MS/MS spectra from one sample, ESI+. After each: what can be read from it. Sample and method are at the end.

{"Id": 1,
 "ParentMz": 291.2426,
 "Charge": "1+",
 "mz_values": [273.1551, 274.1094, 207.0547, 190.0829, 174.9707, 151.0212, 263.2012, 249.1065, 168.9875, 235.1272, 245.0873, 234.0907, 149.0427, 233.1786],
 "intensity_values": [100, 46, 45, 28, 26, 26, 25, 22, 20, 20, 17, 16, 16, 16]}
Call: Best ion formula, uncertain: C18H31N2O+. A better scan would help confirm this. Some main peaks are unassigned, so the spectrum may be mixed. RT = 10.4 min

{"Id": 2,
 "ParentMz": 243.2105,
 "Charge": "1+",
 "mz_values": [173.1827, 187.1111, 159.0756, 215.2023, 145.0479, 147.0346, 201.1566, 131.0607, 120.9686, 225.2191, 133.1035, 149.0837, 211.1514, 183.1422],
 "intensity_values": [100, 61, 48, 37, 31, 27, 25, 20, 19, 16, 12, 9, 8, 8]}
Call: Best ion formula, uncertain: C18H27+. A better scan would help confirm this. Some main peaks are unassigned, so the spectrum may be mixed. RT = 10.4 min

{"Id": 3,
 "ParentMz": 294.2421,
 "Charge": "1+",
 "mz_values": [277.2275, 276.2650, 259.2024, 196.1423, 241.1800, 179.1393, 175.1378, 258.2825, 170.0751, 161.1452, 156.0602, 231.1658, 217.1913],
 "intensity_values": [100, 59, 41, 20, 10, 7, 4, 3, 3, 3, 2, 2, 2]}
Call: The ion is C18H32NO2+. A better scan would help confirm this. Some main peaks are unassigned, so the spectrum may be mixed. RT = 10.5 min

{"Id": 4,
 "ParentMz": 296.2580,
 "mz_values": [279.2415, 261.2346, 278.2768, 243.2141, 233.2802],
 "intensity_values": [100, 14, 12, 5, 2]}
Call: The ion is C18H34NO2+. A better scan would help confirm this. Some main peaks are unassigned, so the spectrum may be mixed. RT = 10.5 min

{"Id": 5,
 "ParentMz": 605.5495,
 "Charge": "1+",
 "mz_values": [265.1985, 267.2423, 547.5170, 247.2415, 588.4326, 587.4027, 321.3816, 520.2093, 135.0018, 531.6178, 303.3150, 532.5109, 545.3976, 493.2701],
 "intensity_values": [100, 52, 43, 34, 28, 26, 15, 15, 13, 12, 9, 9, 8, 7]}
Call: The ion is C39H73O4+. A better scan would help confirm this. Some main peaks are unassigned, so the spectrum may be mixed. RT = 10.6 min

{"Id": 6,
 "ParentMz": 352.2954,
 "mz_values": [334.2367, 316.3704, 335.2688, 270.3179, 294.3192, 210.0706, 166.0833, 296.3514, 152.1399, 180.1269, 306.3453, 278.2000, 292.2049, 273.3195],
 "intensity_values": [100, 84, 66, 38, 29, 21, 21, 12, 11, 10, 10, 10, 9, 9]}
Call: Best ion formula, uncertain: C20H38N3O2+. A better scan would help confirm this. Some main peaks are unassigned, so the spectrum may be mixed. RT = 10.7 min

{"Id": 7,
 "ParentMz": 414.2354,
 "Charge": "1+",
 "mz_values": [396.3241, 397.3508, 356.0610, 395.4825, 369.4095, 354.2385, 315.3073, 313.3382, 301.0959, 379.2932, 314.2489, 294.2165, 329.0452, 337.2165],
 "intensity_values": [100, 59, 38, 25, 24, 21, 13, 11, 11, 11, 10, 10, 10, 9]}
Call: The ion is C21H33N3NaO4+. This ion alone may not settle the call. Some main peaks are unassigned, so the spectrum may be mixed. RT = 10.8 min

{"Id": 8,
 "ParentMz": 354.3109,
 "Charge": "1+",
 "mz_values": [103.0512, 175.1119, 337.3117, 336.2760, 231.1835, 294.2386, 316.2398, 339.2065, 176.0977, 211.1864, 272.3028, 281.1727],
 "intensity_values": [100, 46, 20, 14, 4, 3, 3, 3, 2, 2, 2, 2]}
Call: Reads as siloxane background ion. A better scan would help confirm this. (p = 0.93). RT = 10.8 min

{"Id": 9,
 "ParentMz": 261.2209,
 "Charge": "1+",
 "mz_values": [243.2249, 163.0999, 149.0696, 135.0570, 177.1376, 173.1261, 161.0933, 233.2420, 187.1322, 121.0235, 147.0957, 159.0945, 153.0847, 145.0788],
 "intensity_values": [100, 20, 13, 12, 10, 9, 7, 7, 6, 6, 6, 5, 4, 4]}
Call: Best ion formula, uncertain: C18H29O+. A better scan would help confirm this. Some main peaks are unassigned, so the spectrum may be mixed. RT = 10.8 min

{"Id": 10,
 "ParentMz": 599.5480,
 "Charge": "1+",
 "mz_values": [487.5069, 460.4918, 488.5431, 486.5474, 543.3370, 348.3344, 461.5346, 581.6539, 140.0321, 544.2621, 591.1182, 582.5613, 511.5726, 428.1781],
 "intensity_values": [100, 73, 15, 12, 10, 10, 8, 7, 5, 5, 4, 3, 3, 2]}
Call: The ion is C35H67N8+. A better scan would help confirm this. RT = 11.0 min

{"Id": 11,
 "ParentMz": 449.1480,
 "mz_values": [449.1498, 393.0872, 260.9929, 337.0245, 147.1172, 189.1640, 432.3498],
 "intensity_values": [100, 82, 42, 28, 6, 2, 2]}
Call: Losses from the precursor: C4H8 to 393.0872. Tentative formulas, best first: C20H25N4O6S+ (score 0.62, explains 85%). The first would be C20H24N4O6S as [M+H]+. Assuming C20H25N4O6S+: fragment formulas: 393.0872 C16H17N4O6S+, 337.0245 C12H9N4O6S+, 260.9929 C6H5N4O6S+, 147.1172 C11H15+. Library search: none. RT = 11.1 min

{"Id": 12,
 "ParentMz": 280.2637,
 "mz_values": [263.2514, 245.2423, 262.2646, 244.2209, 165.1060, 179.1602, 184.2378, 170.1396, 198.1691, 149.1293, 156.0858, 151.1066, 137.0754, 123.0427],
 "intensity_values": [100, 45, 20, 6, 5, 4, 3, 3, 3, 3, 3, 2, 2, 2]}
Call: The ion is C18H34NO+. A better scan would help confirm this. Some main peaks are unassigned, so the spectrum may be mixed. RT = 11.1 min

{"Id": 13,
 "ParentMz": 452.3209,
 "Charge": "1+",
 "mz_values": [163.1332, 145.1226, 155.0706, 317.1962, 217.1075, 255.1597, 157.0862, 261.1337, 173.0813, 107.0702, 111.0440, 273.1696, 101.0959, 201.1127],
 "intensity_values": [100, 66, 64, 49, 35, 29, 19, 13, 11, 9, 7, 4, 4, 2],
 "assignment": ["C8H19O3+", "C8H17O2+", "C8H11O3+", "", "C10H17O5+", "", "C8H13O3+", "", "C8H13O4+", "C4H11O3+", "C6H7O2+", "", "", ""]}
Call: [M+NH4]+ of C22H42O8, probably Bis[2-(2-butoxyethoxy)ethyl] hexandioate, CCCCOCCOCCOC(=O)CCCCC(=O)OCCOCCOCCCC. (p = 0.72). RT = 11.2 min.
Candidates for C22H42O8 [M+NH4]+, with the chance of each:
Bis[2-(2-butoxyethoxy)ethyl] hexandioate, CCCCOCCOCCOC(=O)CCCCC(=O)OCCOCCOCCCC: 0.72
bis[2-[2-(2-methylpropoxy)ethoxy]ethyl] hexanedioate, CC(C)COCCOCCOC(=O)CCCCC(=O)OCCOCCOCC(C)C: 0.07
bis[2-(2-butoxyethoxy)ethyl] 3-methylpentanedioate, CCCCOCCOCCOC(=O)CC(C)CC(=O)OCCOCCOCCCC: 0.03
not listed: 0.18

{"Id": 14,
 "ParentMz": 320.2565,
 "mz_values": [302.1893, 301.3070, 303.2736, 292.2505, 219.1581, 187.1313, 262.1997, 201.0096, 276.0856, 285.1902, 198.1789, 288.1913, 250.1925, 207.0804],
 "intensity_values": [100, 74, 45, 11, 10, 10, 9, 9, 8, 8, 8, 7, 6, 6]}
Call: Best ion formula, uncertain: C20H34NO2+. A better scan would help confirm this. RT = 11.3 min

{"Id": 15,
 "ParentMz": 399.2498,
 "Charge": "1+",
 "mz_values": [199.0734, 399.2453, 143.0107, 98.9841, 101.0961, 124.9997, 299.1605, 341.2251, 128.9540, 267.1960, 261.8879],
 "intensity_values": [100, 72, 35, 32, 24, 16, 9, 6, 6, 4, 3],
 "assignment": ["C6H16O5P+", "", "C2H8O5P+", "H4O4P+", "C6H13O+", "C2H6O4P+", "", "", "", "", ""]}
Call: [M+H]+ of C18H39O7P, probably Tri(butoxyethyl)phosphate, CCCCOCCOP(=O)(OCCOCCCC)OCCOCCCC. Class: Organic phosphoric acids and derivatives. (p = 0.89). RT = 11.3 min.
Candidates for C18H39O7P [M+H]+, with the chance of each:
Tri(butoxyethyl)phosphate, CCCCOCCOP(=O)(OCCOCCCC)OCCOCCCC: 0.89
not listed: 0.11

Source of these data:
Organism or sample type: Homo sapiens
Mass spectrometer: LTQ Orbitrap Velos
Study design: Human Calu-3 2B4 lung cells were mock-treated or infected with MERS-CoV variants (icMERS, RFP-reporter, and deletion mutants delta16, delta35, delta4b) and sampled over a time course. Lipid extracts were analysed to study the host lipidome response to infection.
Time: 24 hours
Treatment: MERS-CoV delta35 mutant infection
Method: lipidomics, positive mode
Material: Calu-3 2B4 cells
Data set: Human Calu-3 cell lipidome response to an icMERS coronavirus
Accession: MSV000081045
